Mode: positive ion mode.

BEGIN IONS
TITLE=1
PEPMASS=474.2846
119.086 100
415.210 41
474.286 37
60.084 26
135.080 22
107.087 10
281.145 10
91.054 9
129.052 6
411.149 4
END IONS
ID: Best ion formula, uncertain: C27H40NO6+. Another ion of the same compound would help confirm this. It comes off at 6.0 min.
Fragment ions: 474.286: C27H40NO6+ precursor; 415.210: C24H31O6+ (C3H9N lost); 135.080: C9H11O+; 119.086: C9H11+; 107.087: C8H11+; 91.054: C7H7+

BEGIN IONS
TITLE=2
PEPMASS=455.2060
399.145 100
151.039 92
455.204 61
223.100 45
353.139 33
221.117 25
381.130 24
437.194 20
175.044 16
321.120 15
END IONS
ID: Best ion formula, uncertain: C24H32NaO7+. It comes off at 5.9 min.
Fragment ions: 455.204: C24H32NaO7+ precursor; 437.194: C24H30NaO6+ (H2O lost); 399.145: C20H24NaO7+ (C4H8 lost); 381.130: C20H22NaO6+ (C4H10O lost); 151.039: C8H7O3+

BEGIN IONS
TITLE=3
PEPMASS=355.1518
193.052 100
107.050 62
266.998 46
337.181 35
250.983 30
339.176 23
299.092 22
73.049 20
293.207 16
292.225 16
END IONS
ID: Ion formula C21H23O5+; adduct and structure open. This scan alone may not settle the call. Much of the strong signal is not assigned to this ion. It comes off at 6.1 min.

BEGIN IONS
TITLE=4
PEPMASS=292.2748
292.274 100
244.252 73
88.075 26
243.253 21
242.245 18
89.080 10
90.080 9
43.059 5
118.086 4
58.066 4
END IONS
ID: Best ion formula, uncertain: C16H36NO3+. The selected precursor is its M+2 isotope peak. It comes off at 5.9 min.

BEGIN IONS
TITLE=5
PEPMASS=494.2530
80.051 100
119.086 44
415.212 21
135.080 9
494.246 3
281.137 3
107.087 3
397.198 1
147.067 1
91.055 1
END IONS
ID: Tentative formulas, best first: C29H36NO6+ (93% of fragment height). Under C29H36NO6+: main product ions: 415.212 C24H31O6+, 135.080 C9H11O+, 119.086 C9H11+, 80.051 C5H6N+. It comes off at 6.0 min.

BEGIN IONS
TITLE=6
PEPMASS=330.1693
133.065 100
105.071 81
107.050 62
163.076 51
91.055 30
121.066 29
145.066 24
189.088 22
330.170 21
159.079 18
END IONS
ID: [M+NH4]+ of C19H20O4; a weak lead is c1cc(OCC2CO2)ccc1Cc1ccc(OCC2CO2)cc1 or something close to it. Class: Benzene and substituted derivatives. It comes off at 6.1 min.
Fragment ions: 330.170: C19H24NO4+ precursor; 163.076: C10H11O2+; 145.066: C10H9O+; 133.065: C9H9O+; 121.066: C8H9O+; 107.050: C7H7O+; 105.071: C8H9+; 91.055: C7H7+
Possible structures for C19H20O4 [M+NH4]+ (probability): c1cc(OCC2CO2)ccc1Cc1ccc(OCC2CO2)cc1: 30%; c1ccc(OCC2CO2)c(Cc2ccccc2OCC2CO2)c1: 12%; c1ccc(OCC2CO2)c(Cc2ccc(OCC3CO3)cc2)c1: 7%; none of these: 51%

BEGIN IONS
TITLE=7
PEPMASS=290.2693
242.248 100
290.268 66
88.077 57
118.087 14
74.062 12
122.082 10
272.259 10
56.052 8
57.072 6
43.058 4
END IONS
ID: Best ion formula, uncertain: C16H36NO3+. It comes off at 5.9 min.
Fragment ions: 290.268: C16H36NO3+ precursor; 272.259: C16H34NO2+ (H2O lost); 242.248: C15H32NO+ (CH4O2 lost); 122.082: C4H12NO3+; 118.087: C5H12NO2+; 88.077: C4H10NO+; 74.062: C3H8NO+
Possible structures for C16H36NO3 [M]+ (probability): dodecyl-hydroxy-bis(2-hydroxyethyl)azanium, CCCCCCCCCCCC[N+](O)(CCO)CCO: 43%; none of these: 57%

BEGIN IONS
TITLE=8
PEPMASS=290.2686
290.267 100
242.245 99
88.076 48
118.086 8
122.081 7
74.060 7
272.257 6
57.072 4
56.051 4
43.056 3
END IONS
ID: Best ion formula, uncertain: C16H36NO3+. It comes off at 6.0 min.

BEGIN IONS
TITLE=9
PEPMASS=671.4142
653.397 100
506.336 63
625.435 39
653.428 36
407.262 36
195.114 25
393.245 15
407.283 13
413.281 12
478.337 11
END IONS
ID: Likely formula C35H54N6O7 ([M+H]+, ion C35H55N6O7+). This scan alone may not settle the call. It comes off at 6.1 min.
Fragment ions: 653.397: C35H53N6O6+ (H2O lost); 195.114: C10H15N2O2+

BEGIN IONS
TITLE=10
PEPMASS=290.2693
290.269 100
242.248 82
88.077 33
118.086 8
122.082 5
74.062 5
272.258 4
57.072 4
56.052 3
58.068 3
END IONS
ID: Likely formula C16H35NO3 ([M+H]+, ion C16H36NO3+). Class: Organonitrogen compounds. It comes off at 5.9 min.
Fragment ions: 290.269: C16H36NO3+ precursor; 272.258: C16H34NO2+ (H2O lost); 242.248: C15H32NO+ (CH4O2 lost); 122.082: C4H12NO3+; 118.086: C5H12NO2+; 88.077: C4H10NO+; 74.062: C3H8NO+
Possible structures for C16H35NO3 [M+H]+ (probability): N,N-bis(2-hydroxyethyl)dodecan-1-amine oxide, CCCCCCCCCCCC[N+]([O-])(CCO)CCO: 49%; none of these: 51%

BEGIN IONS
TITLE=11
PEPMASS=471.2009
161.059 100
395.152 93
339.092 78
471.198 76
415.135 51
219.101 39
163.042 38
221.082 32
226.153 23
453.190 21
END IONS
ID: Best ion formula, uncertain: C26H31O8+. The call may need more than this one scan. It comes off at 6.0 min.
Fragment ions: 471.198: C26H31O8+ precursor; 453.190: C26H29O7+ (H2O lost); 395.152: C23H23O6+ (C3H8O2 lost); 221.082: C12H13O4+; 219.101: C13H15O3+; 161.059: C10H9O2+

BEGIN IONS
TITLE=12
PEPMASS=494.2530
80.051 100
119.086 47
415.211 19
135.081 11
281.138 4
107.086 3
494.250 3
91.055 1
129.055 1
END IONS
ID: Low-mass fragments fit 119.086 C9H11+, 80.051 C5H6N+. Tentative formulas, best first: C29H36NO6+ (100% of fragment height). It comes off at 6.0 min.

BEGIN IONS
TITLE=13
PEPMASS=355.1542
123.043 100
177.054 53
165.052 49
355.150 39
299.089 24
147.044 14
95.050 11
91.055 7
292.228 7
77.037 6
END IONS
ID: Likely formula C21H22O5 ([M+H]+, ion C21H23O5+). It comes off at 5.9 min.
Fragment ions: 299.089: C17H15O5+ (C4H8 lost); 177.054: C10H9O3+; 147.044: C9H7O2+; 123.043: C7H7O2+; 95.050: C6H7O+; 91.055: C7H7+
Possible structures for C21H22O5 [M+H]+ (probability): Dehydroglyasperin C, COc1c2c(cc(O)c1CC=C(C)C)OCC(c1ccc(O)cc1O)=C2: 9%; Edudiol, COc1c(CC=C(C)C)c(O)cc2c1C1Oc3cc(O)ccc3C1CO2: 8%; COc1c2c(cc3c1C1Oc4cc(O)ccc4C1CO3)OC(C)(C)CC2 (in silico): 4%; none of these: 79%

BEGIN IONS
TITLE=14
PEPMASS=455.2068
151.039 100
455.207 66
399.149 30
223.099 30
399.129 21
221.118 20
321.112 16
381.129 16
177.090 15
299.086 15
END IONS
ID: Likely formula C26H30O7 ([M+H]+, ion C26H31O7+). This scan alone may not settle the call. It comes off at 6.1 min.
Fragment ions: 455.207: C26H31O7+ precursor; 321.112: C20H17O4+; 223.099: C12H15O4+; 221.118: C13H17O3+; 177.090: C11H13O2+; 151.039: C8H7O3+

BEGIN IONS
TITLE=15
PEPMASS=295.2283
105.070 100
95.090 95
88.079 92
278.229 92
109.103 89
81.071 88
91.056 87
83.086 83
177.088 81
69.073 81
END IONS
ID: Ion formula C18H31O3+; adduct and structure open. It comes off at 5.9 min.

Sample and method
Source given for the study: unidentified soil organisms
Mass spectrometer: TripleTOF 5600
Study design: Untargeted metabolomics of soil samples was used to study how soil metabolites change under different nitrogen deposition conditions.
Sample: material: soil; method: positive mode, TripleTOF 5600
Dataset: Nitrogen deposition soil samples
